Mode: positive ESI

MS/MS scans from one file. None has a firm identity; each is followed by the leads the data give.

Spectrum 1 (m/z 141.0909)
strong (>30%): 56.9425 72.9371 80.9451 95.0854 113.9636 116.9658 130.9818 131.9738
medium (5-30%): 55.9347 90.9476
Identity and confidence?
Reads as inorganic or metal-containing ion.

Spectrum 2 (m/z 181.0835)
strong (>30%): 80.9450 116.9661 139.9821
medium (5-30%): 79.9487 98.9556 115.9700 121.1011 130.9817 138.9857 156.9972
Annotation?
Best ion formula, uncertain: C8H14NaO3+. This spectrum alone may not be enough to confirm it. Some main peaks are unassigned, so the spectrum may be mixed.

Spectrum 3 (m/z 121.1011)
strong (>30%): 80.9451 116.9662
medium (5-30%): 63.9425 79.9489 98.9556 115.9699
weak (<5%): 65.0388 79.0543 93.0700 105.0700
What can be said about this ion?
Best ion formula, uncertain: C9H13+. This spectrum alone may not be enough to confirm it. Some main peaks are unassigned, so the spectrum may be mixed.

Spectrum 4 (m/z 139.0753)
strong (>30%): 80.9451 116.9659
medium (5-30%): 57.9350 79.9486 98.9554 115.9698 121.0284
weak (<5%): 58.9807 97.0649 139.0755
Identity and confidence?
Ion C8H11O2+, likely [M+H]+ of C8H10O2; structure open. Some main peaks are unassigned, so the spectrum may be mixed.

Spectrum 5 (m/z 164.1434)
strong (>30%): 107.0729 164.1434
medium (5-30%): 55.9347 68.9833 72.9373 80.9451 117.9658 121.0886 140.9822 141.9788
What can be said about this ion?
Ion C11H18N+, likely [M+H]+ of C11H17N; structure open.

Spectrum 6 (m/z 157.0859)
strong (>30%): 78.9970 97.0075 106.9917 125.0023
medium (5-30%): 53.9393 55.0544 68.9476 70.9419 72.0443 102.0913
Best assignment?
Best ion formula, uncertain: C8H13O3+. Some main peaks are unassigned, so the spectrum may be mixed.

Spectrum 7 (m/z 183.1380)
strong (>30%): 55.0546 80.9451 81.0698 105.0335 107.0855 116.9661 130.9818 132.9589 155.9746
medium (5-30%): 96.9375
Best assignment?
Ion C11H19O2+, likely [M+H]+ of C11H18O2; structure open. Some main peaks are unassigned, so the spectrum may be mixed.

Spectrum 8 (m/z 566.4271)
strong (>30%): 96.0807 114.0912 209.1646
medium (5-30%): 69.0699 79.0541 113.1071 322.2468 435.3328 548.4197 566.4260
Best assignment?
[M+H]+ of C30H55N5O5; best candidate, uncertain: O=C1CCCCCNC(=O)CCCCCNC(=O)CCCCCNC(=O)CCCCCNC(=O)CCCCCN1.
Possible structures for C30H55N5O5 [M+H]+ (probability): O=C1CCCCCNC(=O)CCCCCNC(=O)CCCCCNC(=O)CCCCCNC(=O)CCCCCN1 (56%) | none of these (44%)
Peaks: 69.0699: C5H9+ | 79.0541: C6H7+ | 96.0807: C6H10N+ | 113.1071: C6H13N2+ | 114.0912: C6H12NO+ | 209.1646: C12H21N2O+ | 435.3328: C24H43N4O3+ loss of C6H13NO2 | 566.4260: C30H56N5O5+ precursor
